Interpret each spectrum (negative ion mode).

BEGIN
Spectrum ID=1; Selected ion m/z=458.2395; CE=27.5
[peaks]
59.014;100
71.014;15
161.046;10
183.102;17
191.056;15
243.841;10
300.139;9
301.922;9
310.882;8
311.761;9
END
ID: Best ion formula, uncertain: C22H36NO9-.
Annotated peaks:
- 59.014 C2H3O2-
- 71.014 C3H3O2-
- 161.046 C6H9O5-
- 191.056 C7H11O6-

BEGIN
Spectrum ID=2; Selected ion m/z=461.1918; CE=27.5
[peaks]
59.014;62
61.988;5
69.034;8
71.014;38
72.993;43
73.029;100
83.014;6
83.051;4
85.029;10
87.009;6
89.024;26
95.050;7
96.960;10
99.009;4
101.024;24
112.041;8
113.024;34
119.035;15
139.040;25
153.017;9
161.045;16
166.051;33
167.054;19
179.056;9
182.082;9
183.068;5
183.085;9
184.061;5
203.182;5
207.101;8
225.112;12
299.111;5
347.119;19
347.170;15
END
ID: By mass alone: 161.045 C6H9O5-, 139.040 C7H7O3-, 113.024 C5H5O3-, 112.041 C5H6NO2-, 101.024 C4H5O3-, 95.050 C6H7O-, 89.024 C3H5O3-, 87.009 C3H3O3-, 85.029 C4H5O2-, 83.014 C4H3O2-, 73.029 C3H5O2-, 72.993 C2HO3-, 71.014 C3H3O2-, 69.034 C4H5O-, 59.014 C2H3O2-. Often a marker: 161.045 (hexose fragment), 113.024 (hexuronic acid or hexose fragment), 89.024 (lactate); isomers are possible.

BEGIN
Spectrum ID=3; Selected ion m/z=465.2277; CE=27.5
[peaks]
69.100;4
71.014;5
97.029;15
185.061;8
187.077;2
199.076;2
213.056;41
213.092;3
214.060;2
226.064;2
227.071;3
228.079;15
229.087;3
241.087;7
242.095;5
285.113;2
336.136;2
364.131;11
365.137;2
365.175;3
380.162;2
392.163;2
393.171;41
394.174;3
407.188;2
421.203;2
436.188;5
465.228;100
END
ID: Likely formula C28H34O6 ([M-H]-, ion C28H33O6-).
Annotated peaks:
- 71.014 C3H3O2-
- 97.029 C5H5O2-
- 185.061 C12H9O2-
- 187.077 C12H11O2-
- 199.076 C13H11O2-
- 213.056 C13H9O3-
- 213.092 C14H13O2-
- 227.071 C14H11O3-
- 228.079 C14H12O3-•
- 229.087 C14H13O3-
- 241.087 C15H13O3-
- 242.095 C15H14O3-•
- 285.113 C17H17O4-
- 364.131 C22H20O5-•
- 365.175 C23H25O4-
- 393.171 C24H25O5-
- 407.188 C25H27O5-
- 421.203 C26H29O5-
- 465.228 C28H33O6- precursor

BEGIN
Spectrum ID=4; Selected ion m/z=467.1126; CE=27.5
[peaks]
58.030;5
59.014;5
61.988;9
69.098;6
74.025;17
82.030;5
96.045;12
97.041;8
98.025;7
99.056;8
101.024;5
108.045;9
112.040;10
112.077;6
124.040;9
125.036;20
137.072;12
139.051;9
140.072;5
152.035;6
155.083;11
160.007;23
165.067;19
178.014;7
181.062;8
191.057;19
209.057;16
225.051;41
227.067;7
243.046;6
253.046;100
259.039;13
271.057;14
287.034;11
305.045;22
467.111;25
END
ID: Formula candidates: C20H23N2O9S-, score 0.66. Top candidate: [M-H]- of C20H24N2O9S. Assuming C20H23N2O9S-: main product ions: 271.057 C10H11N2O7-, 259.039 C9H11N2O5S-, 253.046 C10H9N2O6-, 227.067 C9H11N2O5-, 225.051 C9H9N2O5-, 209.057 C9H9N2O4-, 191.057 C7H11O6-, 181.062 C8H9N2O3-, 165.067 C8H9N2O2-, 160.007 C5H6NO3S-, 155.083 C7H11N2O2-, 152.035 C7H6NO3-, 140.072 C7H10NO2-, 139.051 C6H7N2O2-, 137.072 C7H9N2O-, 125.036 C5H5N2O2-, 124.040 C6H6NO2-, 112.077 C6H10NO-, 112.040 C5H6NO2-, 108.045 C6H6NO-, 101.024 C4H5O3-, 99.056 C4H7N2O-, 98.025 C4H4NO2-, 97.041 C4H5N2O-, 96.045 C5H6NO-, 82.030 C4H4NO-, 74.025 C2H4NO2-, 59.014 C2H3O2-, 58.030 C2H4NO-.

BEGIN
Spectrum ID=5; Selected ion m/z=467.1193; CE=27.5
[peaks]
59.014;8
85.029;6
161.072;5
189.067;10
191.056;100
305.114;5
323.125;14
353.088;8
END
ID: Likely formula C21H24O12 ([M-H]-, ion C21H23O12-).
Annotated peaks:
- 59.014 C2H3O2-
- 85.029 C4H5O2-
- 191.056 C7H11O6-
- 353.088 C16H17O9-

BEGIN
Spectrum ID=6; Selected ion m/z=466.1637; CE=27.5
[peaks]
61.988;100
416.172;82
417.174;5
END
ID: Formula candidates: C22H29NO8P-, score 0.60.

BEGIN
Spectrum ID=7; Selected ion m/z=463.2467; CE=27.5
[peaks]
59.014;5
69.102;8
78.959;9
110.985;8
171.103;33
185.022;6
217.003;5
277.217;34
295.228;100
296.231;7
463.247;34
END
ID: Likely formula C22H41O8P ([M-H]-, ion C22H40O8P-).
Candidates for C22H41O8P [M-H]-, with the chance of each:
- CCCCCC1OC1CC=CCCCCCCCC(=O)OCC(O)COP(=O)(O)OC (in silico) 17%
- CCCCCC(O)C=CC=CCCCCCCCC(=O)OC(CO)COP(=O)(O)OC (in silico) 3%
- something else 80%
Annotated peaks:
- 59.014 C2H3O2-
- 78.959 O3P-
- 110.985 CH4O4P-
- 171.103 C9H15O3-
- 185.022 C4H10O6P-
- 277.217 C18H29O2-
- 295.228 C18H31O3-
- 463.247 C22H40O8P- precursor

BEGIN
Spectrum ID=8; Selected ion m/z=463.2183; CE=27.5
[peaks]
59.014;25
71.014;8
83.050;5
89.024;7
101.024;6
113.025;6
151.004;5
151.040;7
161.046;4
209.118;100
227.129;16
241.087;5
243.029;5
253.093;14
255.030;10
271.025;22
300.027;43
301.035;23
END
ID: Likely formula C21H36O11 ([M-H]-, ion C21H35O11-).
Annotated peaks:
- 59.014 C2H3O2-
- 71.014 C3H3O2-
- 83.050 C5H7O-
- 89.024 C3H5O3-
- 101.024 C4H5O3-
- 113.025 C5H5O3-
- 151.040 C8H7O3-
- 161.046 C6H9O5-
- 209.118 C12H17O3-
- 227.129 C12H19O4-
- 241.087 C15H13O3-
- 243.029 C13H7O5-
- 253.093 C9H17O8-

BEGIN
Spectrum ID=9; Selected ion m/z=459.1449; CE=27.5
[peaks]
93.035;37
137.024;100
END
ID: Best ion formula, uncertain: C27H23O7-.
Annotated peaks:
- 93.035 C6H5O-
- 137.024 C7H5O3-

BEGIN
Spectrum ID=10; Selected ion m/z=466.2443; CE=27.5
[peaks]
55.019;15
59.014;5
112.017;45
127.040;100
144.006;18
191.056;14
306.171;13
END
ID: Formula candidates: C24H36NO8-, score 0.86. Top candidate: [M-H]- of C24H37NO8. Assuming C24H36NO8-: peaks explained: 306.171 C17H24NO4-, 191.056 C7H11O6-, 127.040 C6H7O3-, 59.014 C2H3O2-, 55.019 C3H3O-.

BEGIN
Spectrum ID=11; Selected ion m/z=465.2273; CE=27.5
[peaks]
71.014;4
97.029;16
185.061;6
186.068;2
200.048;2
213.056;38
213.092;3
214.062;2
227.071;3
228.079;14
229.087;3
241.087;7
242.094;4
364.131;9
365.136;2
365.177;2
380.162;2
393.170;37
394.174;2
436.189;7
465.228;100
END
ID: Likely formula C28H34O6 ([M-H]-, ion C28H33O6-).
Annotated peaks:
- 71.014 C3H3O2-
- 97.029 C5H5O2-
- 185.061 C12H9O2-
- 213.056 C13H9O3-
- 213.092 C14H13O2-
- 227.071 C14H11O3-
- 228.079 C14H12O3-•
- 229.087 C14H13O3-
- 241.087 C15H13O3-
- 242.094 C15H14O3-•
- 364.131 C22H20O5-•
- 365.177 C23H25O4-
- 393.170 C24H25O5-
- 436.189 C26H28O6-•
- 465.228 C28H33O6- precursor

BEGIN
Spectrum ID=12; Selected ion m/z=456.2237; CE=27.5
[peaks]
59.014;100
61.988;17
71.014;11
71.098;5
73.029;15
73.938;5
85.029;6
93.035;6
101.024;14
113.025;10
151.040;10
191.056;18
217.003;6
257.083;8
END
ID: Best ion formula, uncertain: C22H34NO9-.
Annotated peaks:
- 59.014 C2H3O2-
- 71.014 C3H3O2-
- 73.029 C3H5O2-
- 85.029 C4H5O2-
- 93.035 C6H5O-
- 101.024 C4H5O3-
- 113.025 C5H5O3-
- 151.040 C8H7O3-
- 191.056 C7H11O6-

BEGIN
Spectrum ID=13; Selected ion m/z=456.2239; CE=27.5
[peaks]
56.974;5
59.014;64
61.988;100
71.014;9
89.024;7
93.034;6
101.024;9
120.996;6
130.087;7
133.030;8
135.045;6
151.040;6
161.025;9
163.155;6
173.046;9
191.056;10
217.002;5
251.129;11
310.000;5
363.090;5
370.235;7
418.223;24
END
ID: Best ion formula, uncertain: C22H34NO9-.
Annotated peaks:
- 59.014 C2H3O2-
- 71.014 C3H3O2-
- 89.024 C3H5O3-
- 93.034 C6H5O-
- 101.024 C4H5O3-
- 130.087 C6H12NO2-
- 133.030 C8H5O2-
- 135.045 C8H7O2-
- 151.040 C8H7O3-
- 161.025 C9H5O3-
- 173.046 C7H9O5-
- 191.056 C7H11O6-
- 251.129 C14H19O4-

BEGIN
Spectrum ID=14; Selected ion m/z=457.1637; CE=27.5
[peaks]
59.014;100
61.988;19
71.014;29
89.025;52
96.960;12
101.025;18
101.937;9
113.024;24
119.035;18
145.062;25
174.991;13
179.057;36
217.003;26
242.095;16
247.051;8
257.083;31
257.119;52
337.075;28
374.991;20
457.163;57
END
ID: By mass alone: 145.062 C5H9N2O3-, 119.035 C4H7O4-, 113.024 C5H5O3-, 101.025 C4H5O3-, 89.025 C3H5O3-, 71.014 C3H3O2-, 59.014 C2H3O2-. Often a marker: 113.024 (hexuronic acid or hexose fragment), 89.025 (lactate); isomers are possible.

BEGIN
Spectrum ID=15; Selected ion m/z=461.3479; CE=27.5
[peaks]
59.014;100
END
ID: Likely formula C25H50O7 ([M-H]-, ion C25H49O7-).
Annotated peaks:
- 59.014 C2H3O2-

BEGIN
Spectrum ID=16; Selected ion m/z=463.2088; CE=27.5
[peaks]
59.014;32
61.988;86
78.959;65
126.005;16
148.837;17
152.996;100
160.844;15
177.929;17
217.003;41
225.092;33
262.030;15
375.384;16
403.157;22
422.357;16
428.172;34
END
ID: Mass differences fit H2O + NH3 to 428.172. By mass alone: 59.014 C2H3O2-.

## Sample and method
Organism listed for the study: Stemona japonica
Acquired on: Q Exactive
Title: Reference metabolome of Stemona japonica, several tissues, redundant spectra removed
